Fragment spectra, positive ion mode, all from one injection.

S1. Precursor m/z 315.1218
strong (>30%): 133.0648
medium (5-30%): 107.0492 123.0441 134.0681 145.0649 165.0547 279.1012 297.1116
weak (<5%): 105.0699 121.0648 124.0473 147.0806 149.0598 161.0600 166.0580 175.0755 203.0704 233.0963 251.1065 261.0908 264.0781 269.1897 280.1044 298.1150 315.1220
Tentatively 6-Hydroxyenterolactone, O=C1OCC(Cc2cccc(O)c2)C1Cc1cc(O)ccc1O or a related isomer (C18H18O5, [M+H]+). Likely class: Furanoid lignans. (p = 0.52). RT = 3.1 min.
Candidates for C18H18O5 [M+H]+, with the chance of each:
5-Hydroxyenterolactone, O=C1OCC(Cc2cccc(O)c2)C1Cc1cc(O)cc(O)c1: 26%
4'-Hydroxyenterolactone, O=C1OCC(Cc2ccc(O)c(O)c2)C1Cc1cccc(O)c1: 10%
4-Hydroxyenterolactone, O=C1OCC(Cc2cccc(O)c2)C1Cc1ccc(O)c(O)c1: 8%
6'-Hydroxyenterolactone, O=C1OCC(Cc2cc(O)ccc2O)C1Cc1cccc(O)c1: 4%
6-Hydroxyenterolactone, O=C1OCC(Cc2cccc(O)c2)C1Cc1cc(O)ccc1O: 4%
not listed: 48%
Assigned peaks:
315.1220 precursor
297.1116 C18H17O4+ (H2O lost)
279.1012 C18H15O3+ (2 H2O lost)
165.0547 C9H9O3+ (C9H10O2 lost)
149.0598 C9H9O2+ (C9H10O3 lost)
145.0649 C10H9O+ (C8H10O4 lost)
133.0648 C9H9O+ (C9H10O4 lost)
123.0441 C7H7O2+ (C11H12O3 lost)
107.0492 C7H7O+

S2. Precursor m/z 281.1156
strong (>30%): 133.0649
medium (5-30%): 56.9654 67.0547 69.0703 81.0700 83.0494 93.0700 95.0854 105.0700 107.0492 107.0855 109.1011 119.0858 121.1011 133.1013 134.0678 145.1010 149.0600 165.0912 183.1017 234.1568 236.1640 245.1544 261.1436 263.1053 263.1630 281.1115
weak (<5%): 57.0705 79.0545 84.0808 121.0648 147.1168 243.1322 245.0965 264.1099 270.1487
Ion formula probably C18H17O3+. (p = 0.82). RT = 3.1 min.
Assigned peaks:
263.1053 C18H15O2+ (H2O lost)
245.0965 C18H13O+ (2 H2O lost)
165.0912 C10H13O2+ (C8H4O lost)
149.0600 C9H9O2+ (C9H8O lost)
145.1010 C11H13+ (C7H4O3 lost)
133.1013 C10H13+ (C8H4O3 lost)
133.0649 C9H9O+ (C9H8O2 lost)
121.0648 C8H9O+ (C10H8O2 lost)
119.0858 C9H11+ (C9H6O3 lost)
107.0855 C8H11+ (C10H6O3 lost)
107.0492 C7H7O+ (C11H10O2 lost)
105.0700 C8H9+ (C10H8O3 lost)
95.0854 C7H11+ (C11H6O3 lost)
93.0700 C7H9+ (C11H8O3 lost)
83.0494 C5H7O+ (C13H10O2 lost)
81.0700 C6H9+
79.0545 C6H7+
69.0703 C5H9+
67.0547 C5H7+
57.0705 C4H9+

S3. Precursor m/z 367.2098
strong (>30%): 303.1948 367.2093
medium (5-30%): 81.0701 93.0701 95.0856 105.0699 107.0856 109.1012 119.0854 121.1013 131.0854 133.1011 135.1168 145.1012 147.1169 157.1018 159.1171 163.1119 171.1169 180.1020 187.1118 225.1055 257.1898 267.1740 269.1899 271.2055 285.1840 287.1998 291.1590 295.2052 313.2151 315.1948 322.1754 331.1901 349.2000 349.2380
Ion formula probably C20H31O6+. A better scan would help confirm this. (p = 0.78). RT = 3.1 min.
Assigned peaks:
367.2093 precursor
349.2000 C20H29O5+ (H2O lost)
331.1901 C20H27O4+ (2 H2O lost)
322.1754 C18H26O5+•
303.1948 C19H27O3+ (CH2O2 + H2O lost)
291.1590 C17H23O4+ (C3H8O2 lost)
287.1998 C19H27O2+ (CH4O4 lost)
285.1840 C19H25O2+ (CH6O4 lost)
271.2055 C19H27O+ (CH4O5 lost)
269.1899 C19H25O+ (CH6O5 lost)
267.1740 C19H23O+ (CH8O5 lost)
257.1898 C18H25O+ (C2H6O5 lost)
187.1118 C13H15O+ (C7H16O5 lost)
171.1169 C13H15+ (C7H16O6 lost)
163.1119 C11H15O+
159.1171 C12H15+
157.1018 C12H13+
147.1169 C11H15+
145.1012 C11H13+
135.1168 C10H15+
133.1011 C10H13+
131.0854 C10H11+
121.1013 C9H13+
119.0854 C9H11+
109.1012 C8H13+
107.0856 C8H11+
105.0699 C8H9+
95.0856 C7H11+
93.0701 C7H9+
81.0701 C6H9+

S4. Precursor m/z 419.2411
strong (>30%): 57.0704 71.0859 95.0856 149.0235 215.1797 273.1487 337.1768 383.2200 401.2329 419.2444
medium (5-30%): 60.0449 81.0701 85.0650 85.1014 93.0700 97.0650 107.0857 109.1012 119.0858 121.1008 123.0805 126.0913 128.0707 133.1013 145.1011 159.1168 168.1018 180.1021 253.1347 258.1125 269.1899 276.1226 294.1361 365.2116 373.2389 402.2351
Composition C24H35O6+; not identified further. A better scan would help confirm this. (p = 0.96). RT = 3.1 min.
Assigned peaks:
419.2444 precursor
401.2329 C24H33O5+ (H2O lost)
383.2200 C24H31O4+ (2 H2O lost)
373.2389 C23H33O4+ (CH2O2 lost)
365.2116 C24H29O3+ (3 H2O lost)
273.1487 C17H21O3+ (C7H14O3 lost)
269.1899 C19H25O+ (C5H10O5 lost)
215.1797 C16H23+
159.1168 C12H15+
149.0235 C8H5O3+
145.1011 C11H13+
133.1013 C10H13+
123.0805 C8H11O+
121.1008 C9H13+
119.0858 C9H11+
109.1012 C8H13+
107.0857 C8H11+
97.0650 C6H9O+
95.0856 C7H11+
93.0700 C7H9+
85.1014 C6H13+
85.0650 C5H9O+
81.0701 C6H9+
71.0859 C5H11+
57.0704 C4H9+

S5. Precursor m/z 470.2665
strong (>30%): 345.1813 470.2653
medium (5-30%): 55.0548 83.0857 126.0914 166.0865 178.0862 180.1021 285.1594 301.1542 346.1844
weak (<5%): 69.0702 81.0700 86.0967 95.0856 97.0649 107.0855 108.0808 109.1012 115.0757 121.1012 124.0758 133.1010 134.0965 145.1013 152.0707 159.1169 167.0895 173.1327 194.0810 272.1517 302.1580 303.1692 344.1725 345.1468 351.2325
Small ions: 83.0857 C6H11+, 55.0548 C4H7+. RT = 3.1 min

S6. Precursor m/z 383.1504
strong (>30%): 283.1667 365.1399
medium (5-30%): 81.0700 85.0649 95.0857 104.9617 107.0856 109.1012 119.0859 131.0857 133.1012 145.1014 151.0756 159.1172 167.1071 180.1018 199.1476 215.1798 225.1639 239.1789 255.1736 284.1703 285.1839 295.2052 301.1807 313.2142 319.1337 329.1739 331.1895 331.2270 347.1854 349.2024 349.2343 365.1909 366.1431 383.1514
Ion formula probably C17H28NaO6S+. (p = 0.64). RT = 3.1 min.
Assigned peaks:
383.1514 precursor
365.1399 C17H26NaO5S+ (H2O lost)
319.1337 C16H24NaO3S+ (CH2O2 + H2O lost)
285.1839 C17H26NaO2+ (H2O4S lost)
215.1798 C16H23+ (CH5NaO6S lost)
199.1476 C15H19+ (C2H9NaO6S lost)
167.1071 C10H15O2+
159.1172 C12H15+
151.0756 C9H11O2+
145.1014 C11H13+
133.1012 C10H13+
131.0857 C10H11+
119.0859 C9H11+
109.1012 C8H13+
107.0856 C8H11+
104.9617 H2NaO3S+
95.0857 C7H11+
85.0649 C5H9O+
81.0700 C6H9+

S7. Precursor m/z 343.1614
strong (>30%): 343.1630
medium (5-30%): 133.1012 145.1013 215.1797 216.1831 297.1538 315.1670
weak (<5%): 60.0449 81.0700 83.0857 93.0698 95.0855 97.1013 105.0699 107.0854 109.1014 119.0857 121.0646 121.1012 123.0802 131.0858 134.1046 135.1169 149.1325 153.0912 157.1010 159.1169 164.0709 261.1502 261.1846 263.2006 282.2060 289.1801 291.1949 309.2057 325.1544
Ion C17H24N2NaO4+, likely [M+Na]+ of C17H24N2O4; structure open. This ion alone may not settle the call. (p = 0.82). RT = 3.2 min.
Assigned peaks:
343.1630 precursor
325.1544 C17H22N2NaO3+ (H2O lost)
315.1670 C16H24N2NaO3+ (CO lost)
261.1502 C16H21O3+ (CH3N2NaO lost)
215.1797 C16H23+ (CHN2NaO4 lost)
164.0709 C9H10NO2+ (C8H14NNaO2 lost)
159.1169 C12H15+ (C5H9N2NaO4 lost)
157.1010 C12H13+ (C5H11N2NaO4 lost)
153.0912 C9H13O2+ (C8H11N2NaO2 lost)
149.1325 C11H17+ (C6H7N2NaO4 lost)
145.1013 C11H13+ (C6H11N2NaO4 lost)
135.1169 C10H15+
133.1012 C10H13+
131.0858 C10H11+
123.0802 C8H11O+
121.1012 C9H13+
121.0646 C8H9O+
119.0857 C9H11+
109.1014 C8H13+
107.0854 C8H11+
105.0699 C8H9+
97.1013 C7H13+
95.0855 C7H11+
93.0698 C7H9+
83.0857 C6H11+
81.0700 C6H9+
60.0449 C2H6NO+

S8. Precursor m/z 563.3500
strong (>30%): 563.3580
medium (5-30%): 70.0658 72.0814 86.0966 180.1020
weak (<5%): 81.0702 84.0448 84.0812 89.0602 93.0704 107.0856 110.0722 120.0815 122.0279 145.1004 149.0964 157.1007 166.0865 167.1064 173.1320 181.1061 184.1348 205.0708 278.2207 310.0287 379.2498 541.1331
Small ions: 157.1007 C12H13+, 120.0815 C8H10N+, 107.0856 C8H11+, 93.0704 C7H9+, 89.0602 C4H9O2+, 86.0966 C5H12N+, 84.0812 C5H10N+, 84.0448 C4H6NO+, 81.0702 C6H9+, 72.0814 C4H10N+, 70.0658 C4H8N+. Possible markers: 86.0966 (leucine or isoleucine immonium), 84.0812 (lysine or pipecolate immonium), 70.0658 (proline immonium). Candidate ion formulas, none certain: C31H51N2O5S+ (score 0.08, explains 100%). RT = 3.2 min

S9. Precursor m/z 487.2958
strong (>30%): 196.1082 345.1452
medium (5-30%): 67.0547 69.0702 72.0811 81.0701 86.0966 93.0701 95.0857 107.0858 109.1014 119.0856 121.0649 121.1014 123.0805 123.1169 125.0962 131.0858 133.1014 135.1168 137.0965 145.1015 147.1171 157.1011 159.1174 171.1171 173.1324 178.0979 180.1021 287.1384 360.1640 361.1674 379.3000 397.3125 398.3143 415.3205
Small ions: 173.1324 C13H17+, 171.1171 C13H15+, 159.1174 C12H15+, 157.1011 C12H13+, 147.1171 C11H15+, 145.1015 C11H13+, 135.1168 C10H15+, 133.1014 C10H13+, 131.0858 C10H11+, 123.1169 C9H15+, 121.1014 C9H13+, 119.0856 C9H11+, 109.1014 C8H13+, 107.0858 C8H11+, 95.0857 C7H11+, 93.0701 C7H9+, 86.0966 C5H12N+, 81.0701 C6H9+, 72.0811 C4H10N+, 69.0702 C5H9+, 67.0547 C5H7+. Possible markers: 86.0966 (leucine or isoleucine immonium). RT = 3.2 min

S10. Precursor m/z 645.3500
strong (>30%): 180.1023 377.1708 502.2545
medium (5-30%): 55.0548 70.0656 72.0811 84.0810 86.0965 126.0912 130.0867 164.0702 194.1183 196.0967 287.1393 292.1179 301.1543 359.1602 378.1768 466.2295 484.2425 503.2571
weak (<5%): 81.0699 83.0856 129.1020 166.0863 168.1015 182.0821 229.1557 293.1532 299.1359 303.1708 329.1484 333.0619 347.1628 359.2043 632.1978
Ion C33H49N4O9+, likely [M+H]+ of C33H48N4O9; structure open. (p = 0.73). RT = 3.2 min.
Assigned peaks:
502.2545 C26H36N3O7+ (C7H13NO2 lost)
484.2425 C26H34N3O6+ (C7H15NO3 lost)
466.2295 C23H34N2O8+•
377.1708 C19H25N2O6+
359.1602 C19H23N2O5+
301.1543 C17H21N2O3+
293.1532 C20H21O2+
292.1179 C15H18NO5+
287.1393 C16H19N2O3+
229.1557 C11H21N2O3+
196.0967 C10H14NO3+
194.1183 C11H16NO2+
180.1023 C10H14NO2+
168.1015 C9H14NO2+
166.0863 C9H12NO2+
164.0702 C9H10NO2+
130.0867 C6H12NO2+
126.0912 C7H12NO+
86.0965 C5H12N+
84.0810 C5H10N+
72.0811 C4H10N+
70.0656 C4H8N+
55.0548 C4H7+

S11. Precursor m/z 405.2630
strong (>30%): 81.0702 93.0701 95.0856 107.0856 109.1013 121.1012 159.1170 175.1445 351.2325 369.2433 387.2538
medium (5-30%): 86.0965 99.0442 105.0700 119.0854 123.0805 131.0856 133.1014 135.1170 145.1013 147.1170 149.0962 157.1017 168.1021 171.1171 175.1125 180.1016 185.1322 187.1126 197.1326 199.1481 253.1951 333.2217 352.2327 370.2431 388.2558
Neutral losses: H2O to 387.2538, 2 H2O to 369.2433, 3 H2O to 351.2325. Small ions: 171.1171 C13H15+, 159.1170 C12H15+, 157.1017 C12H13+, 147.1170 C11H15+, 145.1013 C11H13+, 135.1170 C10H15+, 133.1014 C10H13+, 131.0856 C10H11+, 121.1012 C9H13+, 119.0854 C9H11+, 109.1013 C8H13+, 107.0856 C8H11+, 105.0700 C8H9+, 95.0856 C7H11+, 93.0701 C7H9+, 86.0965 C5H12N+, 81.0702 C6H9+. Possible markers: 86.0965 (leucine or isoleucine immonium). RT = 3.2 min

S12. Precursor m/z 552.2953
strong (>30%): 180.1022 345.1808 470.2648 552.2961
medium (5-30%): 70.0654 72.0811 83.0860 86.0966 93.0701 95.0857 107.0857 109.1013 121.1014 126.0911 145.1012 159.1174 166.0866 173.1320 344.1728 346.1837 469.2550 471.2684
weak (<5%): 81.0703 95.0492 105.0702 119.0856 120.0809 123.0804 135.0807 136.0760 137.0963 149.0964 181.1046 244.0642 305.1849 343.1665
Small ions: 159.1174 C12H15+, 145.1012 C11H13+, 121.1014 C9H13+, 109.1013 C8H13+, 107.0857 C8H11+, 95.0857 C7H11+, 93.0701 C7H9+, 86.0966 C5H12N+, 83.0860 C6H11+, 72.0811 C4H10N+, 70.0654 C4H8N+. Possible markers: 86.0966 (leucine or isoleucine immonium). RT = 3.2 min

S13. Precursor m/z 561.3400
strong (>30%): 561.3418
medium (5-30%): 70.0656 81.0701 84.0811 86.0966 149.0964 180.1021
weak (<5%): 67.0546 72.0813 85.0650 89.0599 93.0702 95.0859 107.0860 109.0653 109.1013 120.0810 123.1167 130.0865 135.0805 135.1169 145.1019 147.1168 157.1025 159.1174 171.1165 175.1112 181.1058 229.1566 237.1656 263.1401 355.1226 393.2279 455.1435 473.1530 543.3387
Small ions: 171.1165 C13H15+, 159.1174 C12H15+, 147.1168 C11H15+, 145.1019 C11H13+, 135.1169 C10H15+, 123.1167 C9H15+, 120.0810 C8H10N+, 109.1013 C8H13+, 109.0653 C7H9O+, 107.0860 C8H11+, 95.0859 C7H11+, 93.0702 C7H9+, 89.0599 C4H9O2+, 86.0966 C5H12N+, 84.0811 C5H10N+, 81.0701 C6H9+, 72.0813 C4H10N+, 70.0656 C4H8N+, 67.0546 C5H7+. Possible markers: 120.0810 (phenylalanine immonium), 86.0966 (leucine or isoleucine immonium), 84.0811 (lysine or pipecolate immonium). RT = 3.2 min

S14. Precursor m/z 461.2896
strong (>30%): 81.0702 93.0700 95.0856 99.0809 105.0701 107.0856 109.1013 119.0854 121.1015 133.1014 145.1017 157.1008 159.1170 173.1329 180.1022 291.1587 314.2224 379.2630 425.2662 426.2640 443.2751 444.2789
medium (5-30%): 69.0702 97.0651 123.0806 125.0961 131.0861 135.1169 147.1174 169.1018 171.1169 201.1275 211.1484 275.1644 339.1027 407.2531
Ion formula probably C27H41O6+. A better scan would help confirm this. (p = 0.75). RT = 3.2 min.
Candidates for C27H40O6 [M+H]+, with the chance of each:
Lucidenic acid N, CC(CCC(=O)O)C1CC(=O)C2(C)C3=C(C(=O)CC12C)C1(C)CCC(O)C(C)(C)C1CC3O: 14%
CC1CCC2(OC1)OC1CC3C4CCC5CC(=O)OCCC5(C)C4CC(=O)OC3(C)C1C2C: 4%
not listed: 82%
Assigned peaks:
425.2662 C27H37O4+ (2 H2O lost)
379.2630 C26H35O2+ (CH6O4 lost)
314.2224 C21H30O2+•
291.1587 C17H23O4+ (C10H18O2 lost)
275.1644 C17H23O3+ (C10H18O3 lost)
211.1484 C16H19+
201.1275 C14H17O+
173.1329 C13H17+
171.1169 C13H15+
169.1018 C13H13+
159.1170 C12H15+
157.1008 C12H13+
147.1174 C11H15+
145.1017 C11H13+
135.1169 C10H15+
133.1014 C10H13+
131.0861 C10H11+
125.0961 C8H13O+
123.0806 C8H11O+
121.1015 C9H13+
119.0854 C9H11+
109.1013 C8H13+
107.0856 C8H11+
105.0701 C8H9+
99.0809 C6H11O+
97.0651 C6H9O+
95.0856 C7H11+
93.0700 C7H9+
81.0702 C6H9+
69.0702 C5H9+

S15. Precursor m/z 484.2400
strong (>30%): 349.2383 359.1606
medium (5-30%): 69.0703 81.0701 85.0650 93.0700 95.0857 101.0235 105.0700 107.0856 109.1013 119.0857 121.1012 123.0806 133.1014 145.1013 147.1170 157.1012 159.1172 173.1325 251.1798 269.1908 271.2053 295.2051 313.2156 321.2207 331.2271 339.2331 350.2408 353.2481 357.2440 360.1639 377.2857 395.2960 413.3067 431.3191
Small ions: 173.1325 C13H17+, 159.1172 C12H15+, 157.1012 C12H13+, 147.1170 C11H15+, 145.1013 C11H13+, 133.1014 C10H13+, 121.1012 C9H13+, 119.0857 C9H11+, 109.1013 C8H13+, 107.0856 C8H11+, 105.0700 C8H9+, 101.0235 C4H5O3+, 95.0857 C7H11+, 93.0700 C7H9+, 81.0701 C6H9+, 69.0703 C5H9+. RT = 3.2 min

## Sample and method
Sample origin: Rattus norvegicus
Instrument: Q Exactive
Sample: material: feces
Dataset: ONR RatStudy
Repository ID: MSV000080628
